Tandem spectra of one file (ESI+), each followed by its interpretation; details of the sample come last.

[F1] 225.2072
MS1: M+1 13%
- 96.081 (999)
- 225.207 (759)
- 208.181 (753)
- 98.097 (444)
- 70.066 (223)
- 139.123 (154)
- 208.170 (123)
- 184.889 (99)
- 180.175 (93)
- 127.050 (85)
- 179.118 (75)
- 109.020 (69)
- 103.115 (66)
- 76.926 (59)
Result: C12H25N4+; most likely C12H24N4 as [M+H]+. No structure assigned. Confidence 0.88. tR 3.5 min. CE 35.
Annotated peaks: 70.066: C4H8N+; 96.081: C6H10N+; 98.097: C6H12N+; 139.123: C8H15N2+ loss of C4H10N2; 208.181: C12H22N3+ loss of NH3; 225.207: C12H25N4+ precursor
Chance of each structure for C12H24N4 [M+H]+: CC1CC2NC(C)NC3NC(C)CC(N1)C23 (0.13); 5,12-dimethyl-1,4,8,11-tetrazacyclotetradeca-4,11-diene, CC1=NCCNCCC(C)=NCCNCC1 (0.10); CC1CC2NC(C)CC3NC(C)CC(N1)N32 (0.04); not listed (0.73)

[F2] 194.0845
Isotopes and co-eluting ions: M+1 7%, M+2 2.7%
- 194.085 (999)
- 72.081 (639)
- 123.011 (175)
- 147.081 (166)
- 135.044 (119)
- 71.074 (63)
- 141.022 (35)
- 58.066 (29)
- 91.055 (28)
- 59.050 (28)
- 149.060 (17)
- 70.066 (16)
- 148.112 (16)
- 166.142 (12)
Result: Best ion formula, uncertain: C7H16NO3S+. Confidence 0.77. tR 3.6 min. CE 35.
Annotated peaks: 58.066: C3H8N+; 59.050: C3H7O+; 72.081: C4H10N+; 91.055: C7H7+; 123.011: C3H7O3S+ loss of C4H9N; 194.085: C7H16NO3S+ precursor

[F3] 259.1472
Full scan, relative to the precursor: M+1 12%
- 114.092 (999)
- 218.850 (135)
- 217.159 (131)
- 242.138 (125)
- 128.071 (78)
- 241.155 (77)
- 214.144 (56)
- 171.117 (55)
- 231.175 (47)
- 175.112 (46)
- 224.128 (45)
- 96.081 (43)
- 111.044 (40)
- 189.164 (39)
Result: Small ions: 171.117 C13H15+, 128.071 C6H10NO2+, 114.092 C6H12NO+. Tentative formulas, best first: C12H23N2O2S+ 0.41. tR 3.6 min. CE 35.

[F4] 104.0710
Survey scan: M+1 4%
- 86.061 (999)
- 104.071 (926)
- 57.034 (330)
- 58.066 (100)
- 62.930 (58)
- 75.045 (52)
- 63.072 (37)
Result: Likely 3-aminoisobutanoic acid, CC(CN)C(=O)O (C4H9NO2, [M+H]+). Confidence 0.80. tR 3.7 min. CE 35.
Annotated peaks: 57.034: C3H5O+ loss of CH5NO; 58.066: C3H8N+ loss of CH2O2; 75.045: C3H7O2+ loss of CH3N; 86.061: C4H8NO+ loss of H2O; 104.071: C4H10NO2+ precursor
Chance of each structure for C4H9NO2 [M+H]+: 3-aminoisobutanoic acid, CC(CN)C(=O)O (0.80); not listed (0.20)

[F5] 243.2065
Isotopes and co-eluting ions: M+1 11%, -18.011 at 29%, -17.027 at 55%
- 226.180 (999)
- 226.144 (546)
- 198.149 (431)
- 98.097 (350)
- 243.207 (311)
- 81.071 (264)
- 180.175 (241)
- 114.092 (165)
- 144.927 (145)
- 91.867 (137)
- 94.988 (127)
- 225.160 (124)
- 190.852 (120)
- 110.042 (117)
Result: Best ion formula, uncertain: C13H27N2O2+. Confidence 0.81. tR 3.7 min. CE 35.
Annotated peaks: 81.071: C6H9+; 98.097: C6H12N+; 114.092: C6H12NO+; 180.175: C12H22N+ loss of CH5NO2; 198.149: C11H20NO2+ loss of C2H7N; 226.180: C13H24NO2+ loss of NH3; 243.207: C13H27N2O2+ precursor

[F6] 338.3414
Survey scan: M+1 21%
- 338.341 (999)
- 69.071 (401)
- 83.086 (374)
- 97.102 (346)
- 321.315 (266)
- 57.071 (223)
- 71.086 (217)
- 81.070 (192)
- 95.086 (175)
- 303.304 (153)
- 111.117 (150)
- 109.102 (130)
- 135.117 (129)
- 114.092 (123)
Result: C22H44NO+; most likely C22H43NO as [M+H]+. No structure assigned. Likely class: Fatty Acyls. Confidence 0.94. tR 3.7 min. CE 35.
Annotated peaks: 57.071: C4H9+; 69.071: C5H9+; 71.086: C5H11+; 81.070: C6H9+; 83.086: C6H11+; 95.086: C7H11+; 97.102: C7H13+; 109.102: C8H13+; 111.117: C8H15+; 114.092: C6H12NO+; 135.117: C10H15+; 338.341: C22H44NO+ precursor

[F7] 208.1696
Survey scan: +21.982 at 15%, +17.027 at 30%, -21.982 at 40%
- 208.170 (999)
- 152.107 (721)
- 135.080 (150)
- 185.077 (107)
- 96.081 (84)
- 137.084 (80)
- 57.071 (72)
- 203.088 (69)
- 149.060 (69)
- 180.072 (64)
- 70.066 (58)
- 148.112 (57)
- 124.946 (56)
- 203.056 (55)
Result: The ion is C13H22NO+. A better scan would help confirm this. Confidence 0.92. tR 3.7 min. CE 35.
Annotated peaks: 57.071: C4H9+; 70.066: C4H8N+; 96.081: C6H10N+; 135.080: C9H11O+ loss of C4H11N; 137.084: C8H11NO+•; 148.112: C10H14N+ loss of C3H8O; 152.107: C9H14NO+ loss of C4H8; 208.170: C13H22NO+ precursor
Chance of each structure for C13H21NO [M+H]+: 4-[2-(tert-butylamino)ethyl]-2-methylphenol, Cc1cc(CCNC(C)(C)C)ccc1O (0.13); 4-[3-(tert-butylamino)propyl]phenol, CC(C)(C)NCCCc1ccc(O)cc1 (0.03); not listed (0.84)

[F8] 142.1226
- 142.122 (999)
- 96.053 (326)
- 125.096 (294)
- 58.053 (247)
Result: The ion is C8H16NO+. The spectrum may be mixed. tR 3.7 min. CE 35.

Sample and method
Mass spectrometer: Q Exactive
This injection: treatment: 13C7,15N-labelled homarine; time: 0 hours; latitude and longitude as deposited: 48.15 N, 123.01 W; dose: 90 nM; setting: Puget Sound seawater, 8 m depth, summer; method: HILIC positive mode DDA; material: marine particulate matter on filter
Data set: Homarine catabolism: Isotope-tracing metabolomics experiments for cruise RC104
